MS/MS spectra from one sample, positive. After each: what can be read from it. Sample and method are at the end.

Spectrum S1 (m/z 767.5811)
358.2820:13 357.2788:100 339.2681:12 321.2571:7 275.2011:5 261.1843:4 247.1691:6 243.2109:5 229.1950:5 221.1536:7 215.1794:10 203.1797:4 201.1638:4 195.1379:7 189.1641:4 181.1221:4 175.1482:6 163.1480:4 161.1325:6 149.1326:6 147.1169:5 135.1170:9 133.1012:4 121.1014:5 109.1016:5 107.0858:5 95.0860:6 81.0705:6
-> Peaks explained: 357.2788 C24H37O2+, 339.2681 C24H35O+. Tentatively CC(CCC(=O)OC1CCC2(C)C(CCC3C2CC(O)C2(C)C(C(C)CCC(=O)O)CCC32)C1)C1CCC2C3CCC4CC(O)CCC4(C)C3CC(O)C12C or a related isomer (C48H78O7, [M+H]+). Estimated probability 0.51. RT 345 s.

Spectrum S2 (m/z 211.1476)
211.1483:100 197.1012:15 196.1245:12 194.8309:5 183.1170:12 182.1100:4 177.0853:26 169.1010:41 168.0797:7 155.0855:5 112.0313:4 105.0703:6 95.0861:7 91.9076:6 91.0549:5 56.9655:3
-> Losses from the precursor: C2H4 to 183.1170, C3H6 to 169.1010, C4H8 to 155.0855. The ion is C16H19+. A better scan would help confirm this. Estimated probability 0.95. RT 347 s.

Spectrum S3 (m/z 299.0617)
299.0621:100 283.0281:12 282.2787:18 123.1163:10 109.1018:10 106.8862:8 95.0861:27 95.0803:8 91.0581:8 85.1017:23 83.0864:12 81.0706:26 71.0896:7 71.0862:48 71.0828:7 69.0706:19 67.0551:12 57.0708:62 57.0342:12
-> Reads as metal adduct ion. A better scan would help confirm this. Estimated probability 0.73. RT 352 s.

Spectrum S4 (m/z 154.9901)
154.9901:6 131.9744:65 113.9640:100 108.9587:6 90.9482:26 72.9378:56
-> Reads as inorganic or metal-containing ion. Estimated probability 0.80. RT 354 s.

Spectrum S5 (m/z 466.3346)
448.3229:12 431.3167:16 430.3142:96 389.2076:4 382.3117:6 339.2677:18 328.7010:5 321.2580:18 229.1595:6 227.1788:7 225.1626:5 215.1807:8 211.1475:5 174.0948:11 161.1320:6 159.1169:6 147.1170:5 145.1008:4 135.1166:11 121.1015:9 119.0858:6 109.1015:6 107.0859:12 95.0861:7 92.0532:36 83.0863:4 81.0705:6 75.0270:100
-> Losses from the precursor: 2 H2O to 430.3142. Tentatively CSCCNC(=O)CCC(C)C1CCC2C3CCC4CC(O)CCC4(C)C3CC(O)C12C or a related isomer (C27H47NO3S, [M+H]+). Estimated probability 0.52. RT 355 s.
Possible structures for C27H47NO3S [M+H]+ (probability): CSCCNC(=O)CCC(C)C1CCC2C3CCC4CC(O)CCC4(C)C3CC(O)C12C 0.25; CSCCNC(=O)CCC(C)C1CCC2C3C(O)CC4CC(O)CCC4(C)C3CCC12C 0.19; something else 0.56

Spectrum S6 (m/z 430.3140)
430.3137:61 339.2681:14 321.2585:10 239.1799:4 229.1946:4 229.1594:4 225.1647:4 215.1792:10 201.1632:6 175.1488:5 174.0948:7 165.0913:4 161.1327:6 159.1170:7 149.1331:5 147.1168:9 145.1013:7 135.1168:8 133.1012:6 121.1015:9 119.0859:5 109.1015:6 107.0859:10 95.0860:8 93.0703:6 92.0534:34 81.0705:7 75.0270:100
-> Assigned ions: 339.2681 C24H35O+, 321.2585 C24H33+, 92.0534 C3H10NS+, 75.0270 C3H7S+. Likely formula C27H47NO3S ([M+H-2H2O]+, ion C27H44NOS+). Estimated probability 0.80. RT 357 s.
Possible structures for C27H47NO3S [M+H-2H2O]+ (probability): CSCCNC(=O)CCC(C)C1CCC2C3C(O)CC4CC(O)CCC4(C)C3CCC12C 0.24; CSCCNC(=O)CCC(C)C1CCC2C3CC(O)C4CC(O)CCC4(C)C3CCC12C (in silico) 0.11; CSCCNC(=O)CCC(C)C1CCC2C3CCC4CC(O)CCC4(C)C3CC(O)C12C 0.04; something else 0.61

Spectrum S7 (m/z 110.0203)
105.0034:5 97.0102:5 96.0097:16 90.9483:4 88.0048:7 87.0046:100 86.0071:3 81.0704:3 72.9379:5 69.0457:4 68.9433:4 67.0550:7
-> Reads as magnesium adduct ion (MgC2H4N3O+). A better scan would help confirm this. Estimated probability 0.90. RT 361 s.

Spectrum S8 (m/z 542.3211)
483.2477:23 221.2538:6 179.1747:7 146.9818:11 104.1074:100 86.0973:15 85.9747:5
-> Losses from the precursor: C3H9N to 483.2477. Fragments: 483.2477 C23H41NaO7P+, 104.1074 C5H14NO+, 86.0973 C5H12N+. Likely formula C26H50NO7P ([M+Na]+, ion C26H50NNaO7P+). Estimated probability 0.94. RT 362 s.

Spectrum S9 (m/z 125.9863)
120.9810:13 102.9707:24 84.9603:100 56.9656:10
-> Reads as calcium adduct ion (CaC3H4NO2+). Estimated probability 0.65. RT 364 s.

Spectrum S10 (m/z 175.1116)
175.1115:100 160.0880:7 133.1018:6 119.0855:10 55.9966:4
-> Losses from the precursor: C2H2O to 133.1018. Assigned ions: 133.1018 C10H13+, 119.0855 C9H11+. Likely formula C12H14O ([M+H]+, ion C12H15O+). Estimated probability 0.73. RT 365 s.
Possible structures for C12H14O [M+H]+ (probability): 5,7,8-trimethyl-2H-chromene, Cc1cc(C)c2c(c1C)OCC=C2 0.35; 10-ethylidenespiro[4.5]deca-6,8-dien-4-one, CC=C1C=CC=CC12CCCC2=O 0.13; 5,6-dimethyl-3,4-dihydro-1H-naphthalen-2-one, Cc1ccc2c(c1C)CCC(=O)C2 0.08; 2-(2,4-dimethylphenyl)cyclobutan-1-one, Cc1ccc(C2CCC2=O)c(C)c1 0.05; tetracyclo[6.2.1.12,5.01,6]dodec-6-en-10-one, O=C1CC2C=C3C4CCC(C4)C13C2 0.04; something else 0.35

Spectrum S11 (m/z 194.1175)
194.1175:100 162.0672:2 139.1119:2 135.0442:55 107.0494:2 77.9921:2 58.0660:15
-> Losses from the precursor: C3H9N to 135.0442. Fragment formulas: 135.0442 C8H7O2+, 107.0494 C7H7O+, 58.0660 C3H8N+. Tentatively (4-carboxyphenyl)methyl-trimethylazanium, C[N+](C)(C)Cc1ccc(C(=O)O)cc1 (C11H16NO2, [M]+). Estimated probability 0.58. RT 367 s.
Possible structures for C11H16NO2 [M]+ (probability): (4-carboxyphenyl)methyl-trimethylazanium, C[N+](C)(C)Cc1ccc(C(=O)O)cc1 0.58; (3-carboxyphenyl)methyl-trimethylazanium, C[N+](C)(C)Cc1cccc(C(=O)O)c1 0.06; something else 0.36

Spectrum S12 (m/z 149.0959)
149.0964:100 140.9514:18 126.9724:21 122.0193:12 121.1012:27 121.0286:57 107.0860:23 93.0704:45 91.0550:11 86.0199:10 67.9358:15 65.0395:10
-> Losses from the precursor: CO to 121.1012, C2H2O to 107.0860. Fragment formulas: 121.1012 C9H13+, 107.0860 C8H11+, 93.0704 C7H9+, 91.0550 C7H7+. The ion is C10H13O+. RT 368 s.

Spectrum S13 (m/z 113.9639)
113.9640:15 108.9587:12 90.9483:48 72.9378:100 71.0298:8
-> Reads as iron adduct ion (FeC2H4NO+). Estimated probability 0.97. RT 370 s.

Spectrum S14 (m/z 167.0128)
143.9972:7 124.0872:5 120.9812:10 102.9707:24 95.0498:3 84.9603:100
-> Reads as inorganic or metal-containing ion. Estimated probability 0.80. RT 376 s.

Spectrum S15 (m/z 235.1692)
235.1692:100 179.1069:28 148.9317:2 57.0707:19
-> Losses from the precursor: C4H8 to 179.1069. Assigned ions: 179.1069 C11H15O2+, 57.0707 C4H9+. Tentatively 3,5-Ditert-butyl-4-hydroxybenzaldehyde, CC(C)(C)c1cc(C=O)cc(C(C)(C)C)c1O or a related isomer (C15H22O2, [M+H]+). Estimated probability 0.52. RT 376 s.
Possible structures for C15H22O2 [M+H]+ (probability): 3,5-Ditert-butyl-4-hydroxybenzaldehyde, CC(C)(C)c1cc(C=O)cc(C(C)(C)C)c1O 0.48; 3,5-Di-tert-butylsalicylaldehyde, CC(C)(C)c1cc(C=O)c(O)c(C(C)(C)C)c1 0.14; [2,6-di(butan-2-yl)phenyl] formate, CCC(C)c1cccc(C(C)CC)c1OC=O 0.04; something else 0.34

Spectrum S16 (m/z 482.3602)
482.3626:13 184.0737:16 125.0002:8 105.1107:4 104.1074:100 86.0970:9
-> Main product ions: 184.0737 C5H15NO4P+, 125.0002 C2H6O4P+, 104.1074 C5H14NO+, 86.0970 C5H12N+. Probably LPC O-16:0, C24H52NO6P, as [M+H]+. Estimated probability 0.83. RT 384 s.

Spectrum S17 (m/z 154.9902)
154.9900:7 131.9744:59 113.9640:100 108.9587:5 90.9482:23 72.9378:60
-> Reads as inorganic or metal-containing ion. Estimated probability 0.80. RT 388 s.

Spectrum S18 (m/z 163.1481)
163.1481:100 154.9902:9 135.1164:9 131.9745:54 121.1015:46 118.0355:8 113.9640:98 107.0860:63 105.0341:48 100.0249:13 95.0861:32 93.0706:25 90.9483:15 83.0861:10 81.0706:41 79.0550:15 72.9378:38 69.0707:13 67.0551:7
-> Losses from the precursor: C3H6 to 121.1015, C4H8 to 107.0860, C5H8 to 95.0861. Assigned ions: 121.1015 C9H13+, 107.0860 C8H11+, 95.0861 C7H11+, 93.0706 C7H9+, 81.0706 C6H9+, 79.0550 C6H7+. Ion formula probably C12H19+. RT 396 s.

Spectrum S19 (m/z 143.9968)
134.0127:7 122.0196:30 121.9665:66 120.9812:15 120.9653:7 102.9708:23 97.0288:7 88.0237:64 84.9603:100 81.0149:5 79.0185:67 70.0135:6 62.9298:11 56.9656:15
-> Small ions: 97.0288 C5H5O2+, 79.0185 C5H3O+. RT 398 s.

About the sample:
Source: Rattus norvegicus
Acquired on: Q Exactive
Time: time point 4
Extract: methanol-water methanol-water (1:1)
Strain: Sprague Dawley
Method: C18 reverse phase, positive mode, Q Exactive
Latitude and longitude as deposited: 42.06 N, 87.67 W
Material: feces
Sleep: sleep deprivation
Treatment: control diet
Title: ONR Primary - Stool and Plasma
Keywords: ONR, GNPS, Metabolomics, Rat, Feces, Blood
